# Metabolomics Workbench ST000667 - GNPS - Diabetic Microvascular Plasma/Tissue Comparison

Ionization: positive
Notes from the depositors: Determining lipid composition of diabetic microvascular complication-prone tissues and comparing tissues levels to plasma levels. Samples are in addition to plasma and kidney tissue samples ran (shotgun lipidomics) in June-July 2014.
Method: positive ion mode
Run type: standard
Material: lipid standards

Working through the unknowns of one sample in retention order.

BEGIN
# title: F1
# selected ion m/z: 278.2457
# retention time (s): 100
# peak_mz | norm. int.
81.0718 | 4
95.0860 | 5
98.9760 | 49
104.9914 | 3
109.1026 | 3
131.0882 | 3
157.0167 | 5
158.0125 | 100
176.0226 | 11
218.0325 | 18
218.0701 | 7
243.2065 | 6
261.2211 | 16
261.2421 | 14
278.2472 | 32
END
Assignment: Best ion formula, uncertain: C18H32NO+. Much of the strong signal is not assigned to this ion.

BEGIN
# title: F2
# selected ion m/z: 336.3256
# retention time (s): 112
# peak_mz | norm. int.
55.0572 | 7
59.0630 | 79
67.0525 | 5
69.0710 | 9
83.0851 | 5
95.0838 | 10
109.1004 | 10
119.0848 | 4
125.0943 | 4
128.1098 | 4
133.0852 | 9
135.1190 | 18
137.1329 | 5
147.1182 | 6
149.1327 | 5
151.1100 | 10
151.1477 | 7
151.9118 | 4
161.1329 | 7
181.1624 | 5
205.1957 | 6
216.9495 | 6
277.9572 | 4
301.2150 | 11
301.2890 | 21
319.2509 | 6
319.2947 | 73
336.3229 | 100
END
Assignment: Precursor loses H2O + NH3 to 301.2890. By mass alone: 149.1327 C11H17+, 137.1329 C10H17+, 83.0851 C6H11+, 69.0710 C5H9+. Formula: undetermined. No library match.

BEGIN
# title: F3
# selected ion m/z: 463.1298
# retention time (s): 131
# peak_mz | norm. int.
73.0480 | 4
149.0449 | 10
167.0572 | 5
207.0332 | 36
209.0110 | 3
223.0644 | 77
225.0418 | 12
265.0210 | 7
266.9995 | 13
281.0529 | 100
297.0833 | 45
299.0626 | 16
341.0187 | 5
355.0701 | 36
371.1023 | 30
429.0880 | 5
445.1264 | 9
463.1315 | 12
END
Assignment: Formula: undetermined. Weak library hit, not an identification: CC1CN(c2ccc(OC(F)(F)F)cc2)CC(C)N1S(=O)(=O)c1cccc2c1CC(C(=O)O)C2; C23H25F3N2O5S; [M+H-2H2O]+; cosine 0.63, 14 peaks.

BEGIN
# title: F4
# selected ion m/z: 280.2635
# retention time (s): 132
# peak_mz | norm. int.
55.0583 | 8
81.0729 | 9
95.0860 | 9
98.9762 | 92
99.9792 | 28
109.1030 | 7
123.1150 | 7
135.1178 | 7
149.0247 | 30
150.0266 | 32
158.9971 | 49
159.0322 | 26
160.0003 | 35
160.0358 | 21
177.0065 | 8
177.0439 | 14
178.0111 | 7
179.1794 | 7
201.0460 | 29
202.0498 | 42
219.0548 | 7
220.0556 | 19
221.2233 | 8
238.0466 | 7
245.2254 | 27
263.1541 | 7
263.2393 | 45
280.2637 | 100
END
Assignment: The ion is C18H34NO+. A better scan would help confirm this. Much of the strong signal is not assigned to this ion.

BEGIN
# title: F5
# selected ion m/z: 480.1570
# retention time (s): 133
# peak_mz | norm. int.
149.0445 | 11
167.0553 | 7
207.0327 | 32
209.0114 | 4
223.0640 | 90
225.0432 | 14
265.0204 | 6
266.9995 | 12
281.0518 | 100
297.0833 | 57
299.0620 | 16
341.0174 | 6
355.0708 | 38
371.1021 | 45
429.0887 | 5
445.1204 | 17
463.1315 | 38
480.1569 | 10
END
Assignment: Precursor loses NH3 to 463.1315, H2O + NH3 to 445.1204. Formula: undetermined. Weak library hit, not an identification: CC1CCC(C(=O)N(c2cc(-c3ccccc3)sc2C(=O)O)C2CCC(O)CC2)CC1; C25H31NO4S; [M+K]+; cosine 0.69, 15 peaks.

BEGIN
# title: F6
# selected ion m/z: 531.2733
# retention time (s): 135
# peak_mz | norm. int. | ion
59.0637 | 2 | 
69.0459 | 4 | 
119.0854 | 44 | C9H11+
133.0659 | 9 | C9H9O+
195.0354 | 2 | 
199.1125 | 2 | 
235.1479 | 3 | C18H19+
237.0849 | 3 | 
237.1645 | 2 | 
261.1172 | 3 | 
263.1288 | 4 | C15H19O4+
279.0975 | 2 | 
279.1234 | 1 | 
304.9413 | 3 | 
307.1226 | 3 | 
364.8817 | 4 | 
382.8913 | 2 | 
390.9757 | 10 | 
397.2031 | 8 | C24H29O5+
408.9421 | 2 | 
408.9971 | 2 | 
411.1803 | 6 | C24H27O6+
424.9538 | 2 | 
426.9843 | 2 | 
450.9839 | 2 | 
468.9228 | 3 | 
514.1638 | 4 | 
531.2766 | 100 | precursor
END
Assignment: Best ion formula, uncertain: C33H39O6+. This ion alone may not settle the call. (p = 0.88)

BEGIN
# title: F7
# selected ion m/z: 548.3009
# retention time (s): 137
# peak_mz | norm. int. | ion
119.0860 | 32 | C9H11+
133.0648 | 6 | C9H9O+
263.1273 | 9 | C15H19O4+
307.1166 | 4 | 
397.2018 | 9 | C24H29O5+
411.1808 | 5 | C24H27O6+
531.2753 | 100 | C33H39O6+
548.3036 | 16 | precursor
END
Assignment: C33H42NO6+; most likely C33H38O6 as [M+NH4]+. No structure assigned. (p = 0.90)

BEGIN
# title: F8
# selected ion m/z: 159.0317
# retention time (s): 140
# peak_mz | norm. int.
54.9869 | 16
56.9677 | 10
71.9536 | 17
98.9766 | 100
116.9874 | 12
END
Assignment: Reads as inorganic or metal-containing ion. (p = 0.80)

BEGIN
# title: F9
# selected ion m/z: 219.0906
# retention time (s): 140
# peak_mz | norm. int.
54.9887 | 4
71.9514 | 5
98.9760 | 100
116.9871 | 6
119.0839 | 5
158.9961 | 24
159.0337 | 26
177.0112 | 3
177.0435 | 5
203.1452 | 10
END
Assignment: Reads as metal adduct ion. (p = 0.71)

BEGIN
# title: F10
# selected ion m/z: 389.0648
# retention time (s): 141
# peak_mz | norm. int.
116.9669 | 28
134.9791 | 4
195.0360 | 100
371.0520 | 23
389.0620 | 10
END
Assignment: Possibly a dimer of the ion at 195.0360. Formula: undetermined. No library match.

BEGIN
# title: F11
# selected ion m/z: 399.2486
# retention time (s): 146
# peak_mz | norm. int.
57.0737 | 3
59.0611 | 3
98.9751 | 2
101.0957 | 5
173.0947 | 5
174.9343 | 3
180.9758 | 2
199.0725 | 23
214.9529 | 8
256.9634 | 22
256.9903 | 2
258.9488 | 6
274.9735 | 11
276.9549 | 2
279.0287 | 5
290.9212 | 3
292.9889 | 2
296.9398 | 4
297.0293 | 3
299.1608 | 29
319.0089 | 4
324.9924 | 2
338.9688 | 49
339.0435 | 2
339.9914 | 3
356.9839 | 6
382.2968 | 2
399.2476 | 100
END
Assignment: The ion is C18H40O7P+.

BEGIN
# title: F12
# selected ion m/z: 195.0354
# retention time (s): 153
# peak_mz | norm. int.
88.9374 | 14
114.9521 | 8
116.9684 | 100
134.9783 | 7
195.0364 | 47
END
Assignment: Reads as inorganic or metal-containing ion. (p = 0.80)

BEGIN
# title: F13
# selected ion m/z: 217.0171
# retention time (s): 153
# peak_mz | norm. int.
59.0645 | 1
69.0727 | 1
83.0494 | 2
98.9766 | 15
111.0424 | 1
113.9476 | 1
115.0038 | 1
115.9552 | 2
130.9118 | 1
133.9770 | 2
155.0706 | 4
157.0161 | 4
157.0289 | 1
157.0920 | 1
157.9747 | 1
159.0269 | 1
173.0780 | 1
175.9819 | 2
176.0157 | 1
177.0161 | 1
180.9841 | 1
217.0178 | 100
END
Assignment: Reads as metal adduct ion. (p = 0.62)

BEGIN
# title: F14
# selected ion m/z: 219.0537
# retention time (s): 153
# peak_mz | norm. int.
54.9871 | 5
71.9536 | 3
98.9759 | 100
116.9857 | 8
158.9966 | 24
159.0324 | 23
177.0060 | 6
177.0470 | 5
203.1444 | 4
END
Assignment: Reads as metal adduct ion. (p = 0.60)

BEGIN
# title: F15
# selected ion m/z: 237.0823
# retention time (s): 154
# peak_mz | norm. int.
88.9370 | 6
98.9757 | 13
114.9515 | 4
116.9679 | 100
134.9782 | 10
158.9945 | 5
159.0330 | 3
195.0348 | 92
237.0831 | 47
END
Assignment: Likely calcium adduct ion: CaC8H21O3S+. (p = 0.93)

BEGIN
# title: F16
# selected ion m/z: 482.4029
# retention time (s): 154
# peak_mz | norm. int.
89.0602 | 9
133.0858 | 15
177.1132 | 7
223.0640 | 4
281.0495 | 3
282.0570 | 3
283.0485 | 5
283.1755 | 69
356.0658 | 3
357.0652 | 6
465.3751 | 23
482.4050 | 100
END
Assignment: Precursor loses NH3 to 465.3751. By mass alone: 89.0602 C4H9O2+. Formula: undetermined. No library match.

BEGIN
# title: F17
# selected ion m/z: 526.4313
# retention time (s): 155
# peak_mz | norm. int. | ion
89.0605 | 5 | 
133.0860 | 12 | 
177.1121 | 5 | 
221.1361 | 2 | 
239.1470 | 2 | 
283.1741 | 5 | C12H27O7+
327.1995 | 42 | C14H31O8+
405.9451 | 4 | 
475.0123 | 3 | 
489.0600 | 2 | 
491.3784 | 1 | 
509.4048 | 13 | C27H57O8+
526.4307 | 100 | precursor
END
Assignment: C27H60NO8+; most likely C27H56O8 as [M+NH4]+. No structure assigned. Likely class: Organooxygen compounds. (p = 0.89)

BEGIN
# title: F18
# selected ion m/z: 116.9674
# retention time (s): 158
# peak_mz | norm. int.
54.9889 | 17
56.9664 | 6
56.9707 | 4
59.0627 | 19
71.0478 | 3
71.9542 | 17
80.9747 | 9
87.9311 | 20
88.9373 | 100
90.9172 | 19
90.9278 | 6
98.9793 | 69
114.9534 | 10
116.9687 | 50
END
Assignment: Reads as inorganic or metal-containing ion. (p = 0.80)

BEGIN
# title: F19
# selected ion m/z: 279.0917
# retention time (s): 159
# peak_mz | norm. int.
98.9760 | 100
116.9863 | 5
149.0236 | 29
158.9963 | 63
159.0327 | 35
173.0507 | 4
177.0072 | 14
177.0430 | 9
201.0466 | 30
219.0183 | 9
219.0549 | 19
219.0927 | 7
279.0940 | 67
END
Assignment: Reads as metal adduct ion. (p = 0.56)
